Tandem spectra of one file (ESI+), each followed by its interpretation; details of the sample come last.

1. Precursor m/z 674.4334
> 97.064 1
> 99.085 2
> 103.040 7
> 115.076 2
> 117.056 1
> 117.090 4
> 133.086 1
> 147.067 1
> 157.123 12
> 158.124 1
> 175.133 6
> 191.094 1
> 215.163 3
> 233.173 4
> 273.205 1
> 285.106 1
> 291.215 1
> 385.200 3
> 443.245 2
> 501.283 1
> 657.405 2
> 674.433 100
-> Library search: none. Candidate ion formulas, none certain: C33H66NNaO9P+ (score 0.17, explains 96%); C37H60N3O8+ (score 0.08, explains 92%). Mass differences fit NH3 to 657.405. Small ions: 157.123 C9H17O2+, 115.076 C6H11O2+. tR 287 s.

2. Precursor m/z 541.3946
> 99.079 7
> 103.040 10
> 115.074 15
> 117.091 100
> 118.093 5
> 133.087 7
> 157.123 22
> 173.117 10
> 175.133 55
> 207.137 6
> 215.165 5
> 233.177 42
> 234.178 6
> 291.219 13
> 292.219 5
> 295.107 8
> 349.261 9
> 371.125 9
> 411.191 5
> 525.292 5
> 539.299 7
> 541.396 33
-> [M+H]+ of C27H56O10, probably PPG (9), CC(O)COC(C)COC(C)COC(C)COC(C)COC(C)COC(C)COC(C)COC(C)CO. This scan alone may not settle the call. tR 301 s.
Candidates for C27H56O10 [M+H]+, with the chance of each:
  PPG (9), CC(O)COC(C)COC(C)COC(C)COC(C)COC(C)COC(C)COC(C)COC(C)CO (0.84)
  something else (0.16)
Peak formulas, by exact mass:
  541.396: C27H57O10+ precursor
  215.165: C12H23O3+
  207.137: C13H19O2+
  173.117: C9H17O3+
  157.123: C9H17O2+
  133.087: C6H13O3+
  117.091: C6H13O2+
  99.079: C6H11O+

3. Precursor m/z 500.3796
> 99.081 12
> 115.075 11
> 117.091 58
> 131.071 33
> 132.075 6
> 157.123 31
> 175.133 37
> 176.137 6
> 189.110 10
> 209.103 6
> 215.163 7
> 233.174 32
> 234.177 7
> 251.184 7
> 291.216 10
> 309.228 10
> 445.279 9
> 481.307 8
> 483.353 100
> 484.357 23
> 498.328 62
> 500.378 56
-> Tentatively PPG (8), CC(O)COC(C)COC(C)COC(C)COC(C)COC(C)COC(C)COC(C)CO or a related isomer (C24H50O9, [M+NH4]+). tR 279 s.
Candidates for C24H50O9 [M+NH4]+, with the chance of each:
  PPG (8), CC(O)COC(C)COC(C)COC(C)COC(C)COC(C)COC(C)COC(C)CO (0.43)
  something else (0.57)
Peak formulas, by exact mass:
  500.378: C24H54NO9+ precursor
  483.353: C24H51O9+
  309.228: C15H33O6+
  251.184: C12H27O5+
  233.174: C12H25O4+
  215.163: C12H23O3+
  209.103: C8H17O6+
  157.123: C9H17O2+
  131.071: C6H11O3+
  117.091: C6H13O2+
  115.075: C6H11O2+
  99.081: C6H11O+

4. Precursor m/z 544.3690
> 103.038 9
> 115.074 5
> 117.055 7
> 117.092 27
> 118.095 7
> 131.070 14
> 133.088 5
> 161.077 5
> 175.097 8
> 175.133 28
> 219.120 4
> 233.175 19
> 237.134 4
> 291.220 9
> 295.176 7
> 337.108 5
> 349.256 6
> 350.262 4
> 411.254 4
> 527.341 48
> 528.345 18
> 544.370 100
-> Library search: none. Formula: undetermined. Mass differences fit NH3 to 527.341. Small ions: 117.092 C6H13O2+, 117.055 C5H9O3+, 103.038 C4H7O3+. tR 264 s.

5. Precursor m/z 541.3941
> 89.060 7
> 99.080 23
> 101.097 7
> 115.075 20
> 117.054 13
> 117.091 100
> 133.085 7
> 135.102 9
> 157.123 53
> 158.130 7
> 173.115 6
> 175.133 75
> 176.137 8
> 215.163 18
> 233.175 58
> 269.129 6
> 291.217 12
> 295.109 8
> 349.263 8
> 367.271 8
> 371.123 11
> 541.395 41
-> [M+H]+ of C27H56O10, probably PPG (9), CC(O)COC(C)COC(C)COC(C)COC(C)COC(C)COC(C)COC(C)COC(C)CO. tR 299 s.
Candidates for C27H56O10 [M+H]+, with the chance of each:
  PPG (9), CC(O)COC(C)COC(C)COC(C)COC(C)COC(C)COC(C)COC(C)COC(C)CO (0.78)
  something else (0.22)
Peak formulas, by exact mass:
  541.395: C27H57O10+ precursor
  367.271: C18H39O7+
  291.217: C15H31O5+
  233.175: C12H25O4+
  215.163: C12H23O3+
  157.123: C9H17O2+
  135.102: C6H15O3+
  133.085: C6H13O3+
  117.091: C6H13O2+
  117.054: C5H9O3+
  115.075: C6H11O2+
  101.097: C6H13O+
  99.080: C6H11O+
  89.060: C4H9O2+ (piece *COC(C)CO)

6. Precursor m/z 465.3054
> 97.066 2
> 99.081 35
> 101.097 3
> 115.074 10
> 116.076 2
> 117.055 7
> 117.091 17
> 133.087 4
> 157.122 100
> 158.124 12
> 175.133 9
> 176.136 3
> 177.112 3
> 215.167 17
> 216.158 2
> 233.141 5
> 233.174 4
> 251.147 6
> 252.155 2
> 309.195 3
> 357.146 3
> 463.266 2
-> Ion C23H45O9+, likely [M+H]+ of C23H44O9; structure open. tR 317 s.
Peak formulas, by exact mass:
  251.147: C11H23O6+
  233.174: C12H25O4+
  157.122: C9H17O2+
  133.087: C6H13O3+
  117.091: C6H13O2+
  117.055: C5H9O3+
  115.074: C6H11O2+
  99.081: C6H11O+

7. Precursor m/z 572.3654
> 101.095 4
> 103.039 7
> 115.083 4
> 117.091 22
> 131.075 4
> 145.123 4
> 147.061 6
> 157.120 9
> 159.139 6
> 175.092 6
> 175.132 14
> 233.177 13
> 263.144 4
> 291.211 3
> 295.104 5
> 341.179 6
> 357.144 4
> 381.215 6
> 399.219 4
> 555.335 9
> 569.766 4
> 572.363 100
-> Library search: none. Formula: undetermined. Small ions: 159.139 C9H19O2+, 103.039 C4H7O3+. tR 267 s.

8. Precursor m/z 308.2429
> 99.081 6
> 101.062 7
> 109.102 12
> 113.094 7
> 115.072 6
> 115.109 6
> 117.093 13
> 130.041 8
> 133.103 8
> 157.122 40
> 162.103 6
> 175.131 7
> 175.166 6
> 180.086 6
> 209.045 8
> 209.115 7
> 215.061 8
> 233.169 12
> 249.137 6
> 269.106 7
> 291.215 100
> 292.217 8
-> Ion formula probably C15H34NO5+. tR 308 s.
Peak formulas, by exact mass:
  291.215: C15H31O5+
  180.086: C6H14NO5+
  157.122: C9H17O2+
  109.102: C8H13+
  99.081: C6H11O+

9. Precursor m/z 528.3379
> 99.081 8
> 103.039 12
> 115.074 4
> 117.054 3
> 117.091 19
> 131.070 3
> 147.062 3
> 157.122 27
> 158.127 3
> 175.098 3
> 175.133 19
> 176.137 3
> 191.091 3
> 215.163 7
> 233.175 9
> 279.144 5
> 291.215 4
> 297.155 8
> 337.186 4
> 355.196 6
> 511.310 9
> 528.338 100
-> Ion C24H50NO11+, likely [M+NH4]+ of C24H46O11; structure open. tR 262 s.
Peak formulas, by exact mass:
  528.338: C24H50NO11+ precursor
  511.310: C24H47O11+
  355.196: C15H31O9+
  337.186: C15H29O8+
  297.155: C12H25O8+
  291.215: C15H31O5+
  279.144: C12H23O7+
  233.175: C12H25O4+
  215.163: C12H23O3+
  191.091: C8H15O5+
  175.098: C8H15O4+
  157.122: C9H17O2+
  131.070: C6H11O3+
  117.091: C6H13O2+
  117.054: C5H9O3+
  103.039: C4H7O3+
  99.081: C6H11O+

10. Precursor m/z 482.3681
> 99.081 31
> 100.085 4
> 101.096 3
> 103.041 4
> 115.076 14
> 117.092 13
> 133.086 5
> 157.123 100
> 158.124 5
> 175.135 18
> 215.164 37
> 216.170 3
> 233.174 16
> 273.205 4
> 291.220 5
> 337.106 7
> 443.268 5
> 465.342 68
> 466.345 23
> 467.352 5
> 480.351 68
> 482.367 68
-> Ion C24H52NO8+, likely [M+NH4]+ of C24H48O8; structure open. tR 341 s.
Peak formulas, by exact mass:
  482.367: C24H52NO8+ precursor
  465.342: C24H49O8+
  233.174: C12H25O4+
  215.164: C12H23O3+
  157.123: C9H17O2+
  133.086: C6H13O3+
  117.092: C6H13O2+
  115.076: C6H11O2+
  99.081: C6H11O+

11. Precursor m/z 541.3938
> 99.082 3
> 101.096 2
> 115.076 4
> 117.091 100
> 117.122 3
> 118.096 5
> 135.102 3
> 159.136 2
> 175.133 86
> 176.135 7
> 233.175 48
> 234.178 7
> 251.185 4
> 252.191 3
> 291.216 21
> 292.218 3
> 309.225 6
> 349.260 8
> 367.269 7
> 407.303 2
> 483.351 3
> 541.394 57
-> [M+H]+ of C27H56O10, probably PPG (9), CC(O)COC(C)COC(C)COC(C)COC(C)COC(C)COC(C)COC(C)COC(C)CO. Class: Organooxygen compounds. tR 292 s.
Candidates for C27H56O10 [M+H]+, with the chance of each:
  PPG (9), CC(O)COC(C)COC(C)COC(C)COC(C)COC(C)COC(C)COC(C)COC(C)CO (0.82)
  something else (0.18)
Peak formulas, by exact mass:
  541.394: C27H57O10+ precursor
  367.269: C18H39O7+
  349.260: C18H37O6+
  309.225: C15H33O6+
  291.216: C15H31O5+
  233.175: C12H25O4+
  117.091: C6H13O2+

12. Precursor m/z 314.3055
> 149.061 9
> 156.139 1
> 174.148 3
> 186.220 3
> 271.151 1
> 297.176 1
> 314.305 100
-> Ion C19H40NO2+, likely [M]+ of C19H40NO2; structure open. tR 289 s.

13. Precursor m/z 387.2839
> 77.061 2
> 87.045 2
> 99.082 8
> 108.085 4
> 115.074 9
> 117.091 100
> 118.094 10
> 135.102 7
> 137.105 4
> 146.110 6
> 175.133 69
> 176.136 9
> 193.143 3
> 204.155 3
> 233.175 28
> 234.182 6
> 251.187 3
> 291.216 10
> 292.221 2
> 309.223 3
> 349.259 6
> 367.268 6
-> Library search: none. Candidate ion formulas, none certain: C20H39N2O5+ (score 0.25, explains 66%). Small ions: 135.102 C6H15O3+. tR 364 s.

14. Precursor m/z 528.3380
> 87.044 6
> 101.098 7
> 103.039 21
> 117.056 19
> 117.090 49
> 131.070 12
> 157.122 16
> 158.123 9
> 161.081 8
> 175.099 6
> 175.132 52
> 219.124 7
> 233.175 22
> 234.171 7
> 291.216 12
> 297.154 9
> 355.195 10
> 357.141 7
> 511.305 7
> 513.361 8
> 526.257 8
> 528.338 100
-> Ion formula probably C24H50NO11+. This scan alone may not settle the call. tR 264 s.
Peak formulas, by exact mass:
  528.338: C24H50NO11+ precursor
  357.141: C13H25O11+
  355.195: C15H31O9+
  297.154: C12H25O8+
  291.216: C15H31O5+
  234.171: C11H24NO4+
  233.175: C12H25O4+
  219.124: C10H19O5+
  175.099: C11H13NO+•
  161.081: C7H13O4+
  157.122: C9H17O2+
  131.070: C6H11O3+
  117.090: C6H13O2+
  103.039: C4H7O3+
  87.044: C4H7O2+

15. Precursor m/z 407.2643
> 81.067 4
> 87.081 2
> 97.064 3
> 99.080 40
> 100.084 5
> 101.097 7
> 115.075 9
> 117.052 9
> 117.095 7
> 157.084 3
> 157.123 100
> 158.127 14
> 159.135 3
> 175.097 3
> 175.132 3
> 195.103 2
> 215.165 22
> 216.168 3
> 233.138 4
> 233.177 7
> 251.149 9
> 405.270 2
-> Ion C20H39O8+, likely [M+H]+ of C20H38O8; structure open. tR 295 s.
Peak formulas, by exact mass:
  251.149: C11H23O6+
  215.165: C12H23O3+
  157.123: C9H17O2+
  115.075: C6H11O2+
  101.097: C6H13O+
  99.080: C6H11O+

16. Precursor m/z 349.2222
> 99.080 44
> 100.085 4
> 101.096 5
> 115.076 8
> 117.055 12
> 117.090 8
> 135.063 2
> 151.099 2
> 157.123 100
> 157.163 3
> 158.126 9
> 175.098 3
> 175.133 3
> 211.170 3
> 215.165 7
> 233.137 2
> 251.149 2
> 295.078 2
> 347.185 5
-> Ion formula probably C17H33O7+. tR 269 s.
Peak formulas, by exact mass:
  215.165: C12H23O3+
  157.123: C9H17O2+
  117.055: C5H9O3+
  115.076: C6H11O2+
  101.096: C6H13O+
  99.080: C6H11O+

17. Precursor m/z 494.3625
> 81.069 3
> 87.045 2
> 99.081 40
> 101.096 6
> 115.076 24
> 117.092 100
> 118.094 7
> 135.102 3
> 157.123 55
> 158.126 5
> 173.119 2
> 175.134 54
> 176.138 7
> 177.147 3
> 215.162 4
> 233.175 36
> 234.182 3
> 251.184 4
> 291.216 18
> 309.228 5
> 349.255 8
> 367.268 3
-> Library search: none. Formula: undetermined. Small ions: 157.123 C9H17O2+, 117.092 C6H13O2+. tR 473 s.

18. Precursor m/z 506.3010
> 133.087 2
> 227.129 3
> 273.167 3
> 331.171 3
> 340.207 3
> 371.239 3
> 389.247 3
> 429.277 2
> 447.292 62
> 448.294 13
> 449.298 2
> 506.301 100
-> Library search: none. Candidate ion formulas, none certain: C30H40N3O4+ (score 0.10, explains 95%). tR 263 s.

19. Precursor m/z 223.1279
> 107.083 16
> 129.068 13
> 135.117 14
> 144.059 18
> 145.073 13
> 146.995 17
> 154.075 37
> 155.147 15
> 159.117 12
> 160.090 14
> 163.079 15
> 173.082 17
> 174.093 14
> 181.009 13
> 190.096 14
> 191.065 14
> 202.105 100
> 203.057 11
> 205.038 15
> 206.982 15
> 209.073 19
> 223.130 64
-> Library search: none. Formula: undetermined. Small ions: 159.117 C12H15+, 135.117 C10H15+. tR 311 s.

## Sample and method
Instrument: maXis
Study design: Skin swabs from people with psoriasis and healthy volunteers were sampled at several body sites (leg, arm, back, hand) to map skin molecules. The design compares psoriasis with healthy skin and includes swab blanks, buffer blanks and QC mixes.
Sample metadata: run type: blank
Project: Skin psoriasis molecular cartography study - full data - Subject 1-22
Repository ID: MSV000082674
